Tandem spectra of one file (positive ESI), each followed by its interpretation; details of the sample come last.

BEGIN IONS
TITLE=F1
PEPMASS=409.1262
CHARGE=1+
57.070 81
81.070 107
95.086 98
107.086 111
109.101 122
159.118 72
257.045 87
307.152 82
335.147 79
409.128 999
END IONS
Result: Fragments: 109.101 C8H13+, 107.086 C8H11+. C21H22NaO7+; most likely C21H22O7 as [M+Na]+. No structure assigned. Confidence 0.78. Eluted at 309 s.

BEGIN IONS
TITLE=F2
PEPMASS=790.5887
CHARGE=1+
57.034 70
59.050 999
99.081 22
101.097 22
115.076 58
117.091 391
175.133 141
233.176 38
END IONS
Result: Assigned ions: 175.133 C9H19O3+, 117.091 C6H13O2+, 115.076 C6H11O2+, 59.050 C3H7O+, 57.034 C3H5O+. Likely CC(O)COC(C)COC(C)COC(C)COC(C)COC(C)COC(C)COC(C)COC(C)COC(C)COC(C)COC(C)COC(C)CO (C39H80O14, [M+NH4]+). Likely class: Organooxygen compounds. Confidence 0.77. Eluted at 311 s.
Chance of each structure for C39H80O14 [M+NH4]+: CC(O)COC(C)COC(C)COC(C)COC(C)COC(C)COC(C)COC(C)COC(C)COC(C)COC(C)COC(C)COC(C)CO: 0.77 | none of these: 0.23

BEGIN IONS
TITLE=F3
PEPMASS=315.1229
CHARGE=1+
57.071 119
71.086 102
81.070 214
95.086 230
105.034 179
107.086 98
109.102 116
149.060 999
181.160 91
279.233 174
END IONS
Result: Fragment formulas: 149.060 C9H9O2+, 95.086 C7H11+. [M+H]+ of C18H18O5; best candidate, uncertain: Diethylene glycol dibenzoate, O=C(OCCOCCOC(=O)c1ccccc1)c1ccccc1. Confidence 0.63. Eluted at 310 s.
Chance of each structure for C18H18O5 [M+H]+: Diethylene glycol dibenzoate, O=C(OCCOCCOC(=O)c1ccccc1)c1ccccc1: 0.63 | none of these: 0.37

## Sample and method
Sample origin: Homo sapiens
Mass spectrometer: Q Exactive
Study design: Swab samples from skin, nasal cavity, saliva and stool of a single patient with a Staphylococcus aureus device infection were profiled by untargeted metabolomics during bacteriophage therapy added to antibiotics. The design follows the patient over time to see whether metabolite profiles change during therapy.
Clinical group: Staphylococcus aureus device infection
Treatment: bacteriophage therapy with antibiotics
Time: day 22
Material: saliva swab
Method: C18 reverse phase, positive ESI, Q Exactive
Extract: methanol-water (4:1)
Title: Bacteriophage
